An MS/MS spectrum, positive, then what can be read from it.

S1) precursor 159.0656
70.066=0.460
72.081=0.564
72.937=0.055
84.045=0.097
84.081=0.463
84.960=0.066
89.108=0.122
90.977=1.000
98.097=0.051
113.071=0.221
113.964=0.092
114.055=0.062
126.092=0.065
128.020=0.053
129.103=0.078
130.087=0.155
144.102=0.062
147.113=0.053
Small ions: 114.055 C5H8NO2+, 113.071 C5H9N2O+, 84.045 C4H6NO+. Formula: undetermined. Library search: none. Retention time: 13 s.

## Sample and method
Species: Mus musculus
MS platform: Q Exactive
Run details: material: feces
Title: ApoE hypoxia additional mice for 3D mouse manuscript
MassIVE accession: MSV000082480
